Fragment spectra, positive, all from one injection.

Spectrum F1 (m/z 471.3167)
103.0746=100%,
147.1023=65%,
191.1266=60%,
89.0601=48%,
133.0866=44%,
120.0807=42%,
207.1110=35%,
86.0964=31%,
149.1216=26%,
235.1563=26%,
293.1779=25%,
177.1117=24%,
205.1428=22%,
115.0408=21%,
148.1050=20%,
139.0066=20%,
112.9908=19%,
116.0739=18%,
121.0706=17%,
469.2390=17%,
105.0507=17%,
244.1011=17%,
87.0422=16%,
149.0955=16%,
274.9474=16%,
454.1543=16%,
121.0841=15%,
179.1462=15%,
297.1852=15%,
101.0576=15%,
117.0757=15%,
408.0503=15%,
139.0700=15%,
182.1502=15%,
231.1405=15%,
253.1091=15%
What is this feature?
Low-mass fragments fit 147.1023 C7H15O3+, 120.0807 C8H10N+, 89.0601 C4H9O2+, 86.0964 C5H12N+. Possible markers: 120.0807 (phenylalanine immonium), 89.0601 (polyethylene glycol unit), 86.0964 (leucine or isoleucine immonium). No formula scored well. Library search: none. RT = 4.1 min

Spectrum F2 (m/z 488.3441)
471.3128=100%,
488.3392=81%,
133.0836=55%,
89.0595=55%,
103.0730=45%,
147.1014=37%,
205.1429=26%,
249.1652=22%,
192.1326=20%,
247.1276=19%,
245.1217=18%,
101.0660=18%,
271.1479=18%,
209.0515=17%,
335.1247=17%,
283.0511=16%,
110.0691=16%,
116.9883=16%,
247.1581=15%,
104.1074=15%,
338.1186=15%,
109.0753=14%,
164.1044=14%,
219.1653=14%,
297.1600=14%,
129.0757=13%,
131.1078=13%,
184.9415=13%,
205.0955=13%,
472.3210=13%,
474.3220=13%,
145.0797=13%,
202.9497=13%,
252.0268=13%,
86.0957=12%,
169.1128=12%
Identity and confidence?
Low-mass fragments fit 147.1014 C7H15O3+, 104.1074 C5H14NO+, 89.0595 C4H9O2+. Possible markers: 89.0595 (polyethylene glycol unit). No formula scored well. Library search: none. RT = 4.1 min

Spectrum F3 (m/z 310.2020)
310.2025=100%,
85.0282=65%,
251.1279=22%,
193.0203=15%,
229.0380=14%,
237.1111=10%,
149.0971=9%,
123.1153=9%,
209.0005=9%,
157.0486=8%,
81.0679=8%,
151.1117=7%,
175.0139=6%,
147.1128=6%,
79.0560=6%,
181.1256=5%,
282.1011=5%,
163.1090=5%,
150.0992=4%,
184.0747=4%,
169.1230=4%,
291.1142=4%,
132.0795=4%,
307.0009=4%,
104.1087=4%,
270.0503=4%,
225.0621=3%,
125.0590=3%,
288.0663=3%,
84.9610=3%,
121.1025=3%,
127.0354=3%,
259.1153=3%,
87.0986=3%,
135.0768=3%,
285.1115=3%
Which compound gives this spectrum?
Ion formula probably C17H28NO4+. Class: Fatty Acyls. Confidence 0.88. RT = 4.1 min.
Peak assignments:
m/z 85.0282 C4H5O2+
m/z 125.0590 C7H9O2+
m/z 149.0971 C10H13O+
m/z 151.1117 C10H15O+
m/z 157.0486 C7H9O4+
m/z 169.1230 C10H17O2+
m/z 251.1279 C14H19O4+
m/z 310.2025 precursor

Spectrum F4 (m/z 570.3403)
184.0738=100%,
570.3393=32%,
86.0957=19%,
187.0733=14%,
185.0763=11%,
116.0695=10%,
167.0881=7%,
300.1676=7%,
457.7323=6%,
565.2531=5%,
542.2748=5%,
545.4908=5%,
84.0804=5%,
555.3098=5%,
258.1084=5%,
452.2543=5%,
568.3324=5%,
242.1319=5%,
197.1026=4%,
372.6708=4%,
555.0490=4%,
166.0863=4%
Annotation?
Tentatively the lipid LPC 18:1;O3 (C26H52NO10P, [M+H]+). A better scan would help confirm this. Confidence 0.89. RT = 4.3 min.
Peak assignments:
m/z 84.0804 C5H10N+
m/z 86.0957 C5H12N+
m/z 166.0863 C9H12NO2+
m/z 184.0738 C5H15NO4P+
m/z 187.0733 C5H16O5P+
m/z 197.1026 C7H17O6+

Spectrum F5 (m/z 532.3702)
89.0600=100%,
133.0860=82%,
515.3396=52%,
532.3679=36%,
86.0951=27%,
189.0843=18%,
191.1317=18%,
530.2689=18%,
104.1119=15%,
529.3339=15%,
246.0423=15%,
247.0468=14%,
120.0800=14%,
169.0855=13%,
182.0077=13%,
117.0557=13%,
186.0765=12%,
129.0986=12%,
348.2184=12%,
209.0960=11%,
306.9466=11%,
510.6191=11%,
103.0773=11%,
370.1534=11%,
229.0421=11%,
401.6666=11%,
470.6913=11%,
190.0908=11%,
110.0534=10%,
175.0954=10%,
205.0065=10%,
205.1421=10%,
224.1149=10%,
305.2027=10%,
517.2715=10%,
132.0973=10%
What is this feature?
Ion formula probably C24H54NO11+. This spectrum alone may not be enough to confirm it. RT = 4.2 min

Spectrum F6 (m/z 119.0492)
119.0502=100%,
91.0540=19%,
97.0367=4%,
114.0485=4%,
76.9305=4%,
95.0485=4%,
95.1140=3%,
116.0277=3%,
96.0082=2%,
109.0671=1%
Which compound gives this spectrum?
Ion formula C8H7O+; adduct and structure open. RT = 4.2 min

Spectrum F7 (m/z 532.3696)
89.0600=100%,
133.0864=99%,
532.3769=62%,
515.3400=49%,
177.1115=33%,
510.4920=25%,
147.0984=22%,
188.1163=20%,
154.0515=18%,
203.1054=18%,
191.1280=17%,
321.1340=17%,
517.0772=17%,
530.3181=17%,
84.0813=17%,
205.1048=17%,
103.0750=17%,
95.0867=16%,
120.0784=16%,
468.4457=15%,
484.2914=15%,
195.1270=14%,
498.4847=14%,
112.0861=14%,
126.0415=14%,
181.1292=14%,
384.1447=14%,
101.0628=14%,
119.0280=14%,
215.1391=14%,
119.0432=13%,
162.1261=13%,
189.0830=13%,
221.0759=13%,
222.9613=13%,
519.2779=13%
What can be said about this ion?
Low-mass fragments fit 133.0864 C6H13O3+, 103.0750 C5H11O2+, 89.0600 C4H9O2+, 84.0813 C5H10N+. Possible markers: 133.0864 (polyethylene glycol unit), 89.0600 (polyethylene glycol unit), 84.0813 (lysine or pipecolate immonium). No formula scored well. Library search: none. RT = 4.2 min

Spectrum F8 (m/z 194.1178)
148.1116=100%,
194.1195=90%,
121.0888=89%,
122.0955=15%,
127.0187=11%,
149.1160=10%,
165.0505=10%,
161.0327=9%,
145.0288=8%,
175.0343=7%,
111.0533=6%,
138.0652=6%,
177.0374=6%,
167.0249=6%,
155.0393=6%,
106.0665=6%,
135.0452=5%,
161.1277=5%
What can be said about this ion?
Losses from the precursor: CH2O2 to 148.1116. Ranked ion formulas (unconfirmed): C11H16NO2+ 0.54. If right, neutral C11H15NO2, [M+H]+. If C11H16NO2+: fragments: 148.1116 C10H14N+, 122.0955 C8H12N+. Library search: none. RT = 4.1 min

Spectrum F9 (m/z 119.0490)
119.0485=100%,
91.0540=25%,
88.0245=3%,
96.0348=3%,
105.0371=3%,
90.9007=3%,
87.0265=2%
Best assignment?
Likely formula C8H6O ([M+H]+, ion C8H7O+). Confidence 0.86. RT = 4.1 min.
Structure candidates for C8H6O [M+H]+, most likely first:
Benzofuran, c1ccc2occc2c1: 0.28
something else: 0.72
Peak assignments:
m/z 91.0540 C7H7+
m/z 119.0485 precursor

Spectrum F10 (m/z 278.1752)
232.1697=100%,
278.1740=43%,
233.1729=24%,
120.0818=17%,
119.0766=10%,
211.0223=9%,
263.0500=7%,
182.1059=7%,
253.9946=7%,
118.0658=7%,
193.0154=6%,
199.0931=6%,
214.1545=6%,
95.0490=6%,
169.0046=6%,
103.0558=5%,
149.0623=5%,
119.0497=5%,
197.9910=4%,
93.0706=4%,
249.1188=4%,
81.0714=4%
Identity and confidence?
Likely formula C16H23NO3 ([M+H]+, ion C16H24NO3+). Confidence 0.78. RT = 4.1 min.
Peak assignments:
m/z 93.0706 C7H9+
m/z 95.0490 C6H7O+
m/z 118.0658 C8H8N+
m/z 119.0497 C8H7O+
m/z 120.0818 C8H10N+
m/z 232.1697 C15H22NO+
m/z 278.1740 precursor

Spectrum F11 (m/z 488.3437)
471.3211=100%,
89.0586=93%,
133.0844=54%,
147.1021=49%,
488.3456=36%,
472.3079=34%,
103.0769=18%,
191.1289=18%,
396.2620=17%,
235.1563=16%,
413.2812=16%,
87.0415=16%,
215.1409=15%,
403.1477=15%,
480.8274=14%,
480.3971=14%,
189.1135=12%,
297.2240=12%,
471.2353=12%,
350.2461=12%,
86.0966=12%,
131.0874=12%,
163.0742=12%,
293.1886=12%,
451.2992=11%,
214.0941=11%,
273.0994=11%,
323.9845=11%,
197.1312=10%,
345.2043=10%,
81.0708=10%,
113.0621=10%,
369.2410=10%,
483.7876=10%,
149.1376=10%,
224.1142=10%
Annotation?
Ion formula probably C22H50NO10+. This spectrum alone may not be enough to confirm it. RT = 4.1 min

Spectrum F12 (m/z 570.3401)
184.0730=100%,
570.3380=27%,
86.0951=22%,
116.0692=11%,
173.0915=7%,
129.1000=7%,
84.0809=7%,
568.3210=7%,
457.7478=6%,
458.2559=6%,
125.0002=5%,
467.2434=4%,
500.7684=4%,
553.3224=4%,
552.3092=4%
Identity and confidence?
Tentatively the lipid LPC 18:1;O3 (C26H52NO10P, [M+H]+). A better scan would help confirm this. Confidence 0.89. RT = 4.3 min.
Peak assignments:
m/z 84.0809 C5H10N+
m/z 125.0002 C2H6O4P+
m/z 184.0730 C5H15NO4P+
m/z 570.3380 precursor

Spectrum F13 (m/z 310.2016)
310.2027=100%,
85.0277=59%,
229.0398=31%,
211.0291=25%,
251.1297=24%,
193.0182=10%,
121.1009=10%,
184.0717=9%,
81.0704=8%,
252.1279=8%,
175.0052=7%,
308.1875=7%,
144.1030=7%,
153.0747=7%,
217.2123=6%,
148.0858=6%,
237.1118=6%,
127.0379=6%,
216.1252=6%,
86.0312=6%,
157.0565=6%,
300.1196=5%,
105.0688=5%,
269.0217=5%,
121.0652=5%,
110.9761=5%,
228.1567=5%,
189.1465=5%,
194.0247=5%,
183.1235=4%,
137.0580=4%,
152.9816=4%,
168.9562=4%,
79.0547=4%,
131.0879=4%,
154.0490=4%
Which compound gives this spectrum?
Ion formula C17H28NO4+; adduct and structure open. RT = 4.1 min

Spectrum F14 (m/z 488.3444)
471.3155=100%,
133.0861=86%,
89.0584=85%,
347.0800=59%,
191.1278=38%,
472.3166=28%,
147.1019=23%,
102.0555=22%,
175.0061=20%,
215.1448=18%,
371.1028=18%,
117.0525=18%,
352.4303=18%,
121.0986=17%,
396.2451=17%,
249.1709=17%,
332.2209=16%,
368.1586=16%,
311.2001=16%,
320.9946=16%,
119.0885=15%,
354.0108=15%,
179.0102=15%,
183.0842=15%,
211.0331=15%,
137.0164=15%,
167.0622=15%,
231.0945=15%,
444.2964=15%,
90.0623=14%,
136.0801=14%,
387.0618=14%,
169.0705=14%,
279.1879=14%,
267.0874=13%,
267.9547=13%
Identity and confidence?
Low-mass fragments fit 147.1019 C7H15O3+, 133.0861 C6H13O3+, 102.0555 C4H8NO2+. Possible markers: 133.0861 (polyethylene glycol unit). No formula scored well. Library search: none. RT = 4.1 min

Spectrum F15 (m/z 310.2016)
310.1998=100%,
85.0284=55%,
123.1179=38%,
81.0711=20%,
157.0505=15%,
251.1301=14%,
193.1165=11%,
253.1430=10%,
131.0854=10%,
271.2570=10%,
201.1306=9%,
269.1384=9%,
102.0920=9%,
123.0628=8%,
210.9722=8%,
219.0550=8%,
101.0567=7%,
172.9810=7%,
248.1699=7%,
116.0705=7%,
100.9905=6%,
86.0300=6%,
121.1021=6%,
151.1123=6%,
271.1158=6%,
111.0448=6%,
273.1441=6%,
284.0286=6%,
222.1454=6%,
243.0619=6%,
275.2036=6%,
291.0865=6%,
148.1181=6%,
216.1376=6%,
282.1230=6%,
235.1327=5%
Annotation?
Ion formula C17H28NO4+; adduct and structure open. RT = 4.1 min

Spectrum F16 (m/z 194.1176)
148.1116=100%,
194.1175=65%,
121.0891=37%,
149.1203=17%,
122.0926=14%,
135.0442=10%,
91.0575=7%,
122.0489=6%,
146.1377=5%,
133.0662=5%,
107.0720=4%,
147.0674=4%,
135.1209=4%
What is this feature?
Likely formula C11H15NO2 ([M+H]+, ion C11H16NO2+). Confidence 0.89. RT = 4.1 min.
Peak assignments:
m/z 121.0891 C8H11N+•
m/z 135.0442 C8H7O2+
m/z 148.1116 C10H14N+
m/z 149.1203 C10H15N+•
m/z 194.1175 precursor

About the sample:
Sample origin: Homo sapiens
MS platform: maXis 4G
Study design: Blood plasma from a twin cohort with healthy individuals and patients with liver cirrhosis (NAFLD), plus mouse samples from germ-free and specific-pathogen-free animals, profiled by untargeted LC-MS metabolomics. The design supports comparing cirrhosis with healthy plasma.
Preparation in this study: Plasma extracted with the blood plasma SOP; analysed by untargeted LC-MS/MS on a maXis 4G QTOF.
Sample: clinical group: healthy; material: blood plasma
Title: Nobel twin study blood plasma
